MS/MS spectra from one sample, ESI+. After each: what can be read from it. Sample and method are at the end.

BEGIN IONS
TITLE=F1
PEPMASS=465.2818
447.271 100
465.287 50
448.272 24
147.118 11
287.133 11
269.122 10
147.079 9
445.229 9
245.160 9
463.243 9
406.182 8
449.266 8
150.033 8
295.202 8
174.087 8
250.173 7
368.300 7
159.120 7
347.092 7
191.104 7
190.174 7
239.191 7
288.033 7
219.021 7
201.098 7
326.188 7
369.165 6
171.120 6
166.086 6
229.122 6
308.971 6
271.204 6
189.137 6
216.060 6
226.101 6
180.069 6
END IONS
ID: Precursor loses H2O to 447.271. Small ions: 174.087 C6H12N3O3+. Elutes at 4.7 min.

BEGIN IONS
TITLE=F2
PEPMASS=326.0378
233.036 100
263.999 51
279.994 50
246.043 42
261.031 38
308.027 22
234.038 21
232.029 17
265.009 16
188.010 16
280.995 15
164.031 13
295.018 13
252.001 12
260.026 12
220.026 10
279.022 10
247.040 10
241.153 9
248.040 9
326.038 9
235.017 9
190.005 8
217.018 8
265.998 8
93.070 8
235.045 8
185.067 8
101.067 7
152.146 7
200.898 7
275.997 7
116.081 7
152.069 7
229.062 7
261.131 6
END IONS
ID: Likely Urothion, CSc1c(C(O)CO)sc2nc3nc(N)[nH]c(=O)c3nc12 (C11H11N5O3S2, [M+H]+). Elutes at 1.5 min.

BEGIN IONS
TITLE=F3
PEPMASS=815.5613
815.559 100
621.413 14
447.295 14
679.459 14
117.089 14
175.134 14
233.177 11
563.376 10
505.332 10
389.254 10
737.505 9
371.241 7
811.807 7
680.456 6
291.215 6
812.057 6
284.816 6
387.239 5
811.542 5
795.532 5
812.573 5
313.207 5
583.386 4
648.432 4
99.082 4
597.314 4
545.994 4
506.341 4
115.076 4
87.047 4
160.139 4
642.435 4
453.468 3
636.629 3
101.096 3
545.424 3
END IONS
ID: Small ions: 115.076 C6H11O2+, 101.096 C6H13O+. Elutes at 9.3 min.

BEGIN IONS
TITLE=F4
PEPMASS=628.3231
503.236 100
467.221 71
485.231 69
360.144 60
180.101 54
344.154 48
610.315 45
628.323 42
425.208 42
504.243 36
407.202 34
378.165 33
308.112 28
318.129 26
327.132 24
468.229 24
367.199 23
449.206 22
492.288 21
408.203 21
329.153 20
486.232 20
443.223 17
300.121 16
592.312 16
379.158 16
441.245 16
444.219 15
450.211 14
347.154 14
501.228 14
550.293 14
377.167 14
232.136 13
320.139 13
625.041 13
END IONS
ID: No annotation. Elutes at 4.5 min.

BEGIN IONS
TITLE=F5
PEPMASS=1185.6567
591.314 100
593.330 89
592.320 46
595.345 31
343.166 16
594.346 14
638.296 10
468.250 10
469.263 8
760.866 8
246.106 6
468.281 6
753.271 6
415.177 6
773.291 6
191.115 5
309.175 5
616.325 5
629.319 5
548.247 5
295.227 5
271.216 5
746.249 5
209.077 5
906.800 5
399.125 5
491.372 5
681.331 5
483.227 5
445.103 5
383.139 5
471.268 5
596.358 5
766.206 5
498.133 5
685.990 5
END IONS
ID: Composition C66H89N8O12+; not identified further. Another ion of the same compound would help confirm this. Much of the strong signal is not assigned to this ion. Elutes at 4.2 min.

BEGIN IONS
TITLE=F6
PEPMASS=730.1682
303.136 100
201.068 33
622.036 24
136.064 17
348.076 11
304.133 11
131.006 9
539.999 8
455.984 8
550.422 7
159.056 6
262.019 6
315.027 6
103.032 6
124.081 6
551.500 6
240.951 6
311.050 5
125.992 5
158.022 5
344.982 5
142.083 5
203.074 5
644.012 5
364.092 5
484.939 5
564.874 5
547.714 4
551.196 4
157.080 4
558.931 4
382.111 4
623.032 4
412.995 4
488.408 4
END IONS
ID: Best ion formula, uncertain: C23H38N7O14P2S+. Confidence 0.56. Elutes at 1.3 min.
Possible structures for C23H37N7O14P2S [M+H]+ (probability): 3'-dephospho-acetyl-coenzyme A, CC(=O)SCCNC(=O)CCNC(=O)C(O)C(C)(C)COP(=O)(O)OP(=O)(O)OCC1OC(n2cnc3c(N)ncnc32)C(O)C1O (40%) | other (60%)
Peak formulas, by exact mass: m/z 539.999 C14H16N5O12P2S+ | m/z 157.080 C7H13N2S+ | m/z 103.032 C3H7N2S+

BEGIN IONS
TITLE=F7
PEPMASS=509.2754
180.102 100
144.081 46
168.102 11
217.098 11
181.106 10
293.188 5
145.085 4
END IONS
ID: Best ion formula, uncertain: C28H37N4O5+. Another ion of the same compound would help confirm this. Confidence 0.74. Elutes at 4.2 min.
Peak formulas, by exact mass: m/z 217.098 C12H13N2O2+ | m/z 180.102 C10H14NO2+ | m/z 168.102 C9H14NO2+ | m/z 144.081 C10H10N+

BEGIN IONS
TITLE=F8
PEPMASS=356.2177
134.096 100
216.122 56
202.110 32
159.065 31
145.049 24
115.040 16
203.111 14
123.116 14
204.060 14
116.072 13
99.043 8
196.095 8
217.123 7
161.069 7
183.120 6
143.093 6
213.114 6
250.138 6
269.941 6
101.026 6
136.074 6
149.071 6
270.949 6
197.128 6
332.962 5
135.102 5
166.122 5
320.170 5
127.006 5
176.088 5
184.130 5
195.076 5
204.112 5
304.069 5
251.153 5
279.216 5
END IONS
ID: Small ions: 134.096 C9H12N+. Elutes at 3.5 min.

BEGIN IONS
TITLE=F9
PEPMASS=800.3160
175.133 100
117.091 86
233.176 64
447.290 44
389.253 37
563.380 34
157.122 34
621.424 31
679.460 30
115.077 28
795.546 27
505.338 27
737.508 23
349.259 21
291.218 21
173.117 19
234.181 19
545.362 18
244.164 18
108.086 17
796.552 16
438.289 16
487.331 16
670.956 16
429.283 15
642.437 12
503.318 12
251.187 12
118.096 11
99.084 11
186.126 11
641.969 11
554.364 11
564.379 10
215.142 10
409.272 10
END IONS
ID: Small ions: 173.117 C9H17O3+, 157.122 C9H17O2+, 117.091 C6H13O2+. Elutes at 9.7 min.

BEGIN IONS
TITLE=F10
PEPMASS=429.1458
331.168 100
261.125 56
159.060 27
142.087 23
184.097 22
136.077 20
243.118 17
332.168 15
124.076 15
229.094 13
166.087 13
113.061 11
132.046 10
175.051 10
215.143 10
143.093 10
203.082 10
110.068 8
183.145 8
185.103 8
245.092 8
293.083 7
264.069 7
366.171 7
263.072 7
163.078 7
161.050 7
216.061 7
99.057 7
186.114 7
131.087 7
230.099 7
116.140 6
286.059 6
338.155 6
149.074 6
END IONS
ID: Small ions: 166.087 C9H12NO2+, 142.087 C7H12NO2+, 124.076 C7H10NO+. Elutes at 3.1 min.

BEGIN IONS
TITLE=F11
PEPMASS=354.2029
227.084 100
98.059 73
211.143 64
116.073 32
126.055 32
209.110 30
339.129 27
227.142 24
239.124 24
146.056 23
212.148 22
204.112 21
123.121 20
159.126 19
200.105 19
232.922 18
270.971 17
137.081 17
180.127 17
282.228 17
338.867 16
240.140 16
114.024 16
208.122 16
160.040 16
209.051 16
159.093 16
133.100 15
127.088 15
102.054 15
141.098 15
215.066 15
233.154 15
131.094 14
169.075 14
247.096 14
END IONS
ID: Best ion formula, uncertain: C17H28N3O5+. This scan alone may not settle the call. Elutes at 3.2 min.

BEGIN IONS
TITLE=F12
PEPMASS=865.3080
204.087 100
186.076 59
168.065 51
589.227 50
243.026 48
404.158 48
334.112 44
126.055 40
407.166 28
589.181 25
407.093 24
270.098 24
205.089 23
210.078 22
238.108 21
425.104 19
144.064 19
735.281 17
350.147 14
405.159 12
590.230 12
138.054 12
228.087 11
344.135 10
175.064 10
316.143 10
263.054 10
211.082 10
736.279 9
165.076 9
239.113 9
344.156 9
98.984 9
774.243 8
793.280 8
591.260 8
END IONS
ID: Small ions: 168.065 C8H10NO3+, 165.076 C6H13O5+, 126.055 C6H8NO2+. Elutes at 2.6 min.

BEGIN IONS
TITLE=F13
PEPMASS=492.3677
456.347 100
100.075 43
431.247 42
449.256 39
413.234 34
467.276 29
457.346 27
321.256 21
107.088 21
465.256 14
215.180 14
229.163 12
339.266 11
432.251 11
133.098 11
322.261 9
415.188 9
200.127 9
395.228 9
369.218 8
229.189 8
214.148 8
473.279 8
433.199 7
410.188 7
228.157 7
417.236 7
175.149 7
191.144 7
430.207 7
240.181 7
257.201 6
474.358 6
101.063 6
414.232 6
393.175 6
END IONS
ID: Composition C29H50NO5+; not identified further. Much of the strong signal is not assigned to this ion. Elutes at 5.6 min.

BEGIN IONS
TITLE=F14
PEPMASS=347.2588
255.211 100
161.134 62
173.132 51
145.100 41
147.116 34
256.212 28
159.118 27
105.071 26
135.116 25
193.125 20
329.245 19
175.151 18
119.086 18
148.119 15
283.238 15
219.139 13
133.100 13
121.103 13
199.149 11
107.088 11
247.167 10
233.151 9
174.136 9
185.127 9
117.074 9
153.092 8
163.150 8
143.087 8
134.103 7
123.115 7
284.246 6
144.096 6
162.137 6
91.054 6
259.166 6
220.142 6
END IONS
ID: Small ions: 173.132 C13H17+, 91.054 C7H7+. Elutes at 4.9 min.

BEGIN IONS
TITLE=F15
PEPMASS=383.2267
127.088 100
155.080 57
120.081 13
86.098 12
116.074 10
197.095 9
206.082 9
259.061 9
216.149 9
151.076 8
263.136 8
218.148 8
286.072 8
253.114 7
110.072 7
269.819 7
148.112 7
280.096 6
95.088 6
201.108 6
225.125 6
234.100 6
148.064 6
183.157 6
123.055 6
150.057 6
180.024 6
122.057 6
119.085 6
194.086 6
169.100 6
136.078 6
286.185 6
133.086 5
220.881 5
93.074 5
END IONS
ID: Small ions: 151.076 C9H11O2+, 148.112 C10H14N+, 133.086 C6H13O3+, 123.055 C6H7N2O+, 120.081 C8H10N+, 119.085 C9H11+, 110.072 C5H8N3+. Elutes at 3.0 min.

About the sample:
Organism or sample type: Mus musculus
MS platform: impact
Sample metadata: method: C18 RP-UHPLC, Bruker Maxis Impact, positive ESI; material: caecum tissue; health: healthy; extract: methanol-water (1:1)
Project: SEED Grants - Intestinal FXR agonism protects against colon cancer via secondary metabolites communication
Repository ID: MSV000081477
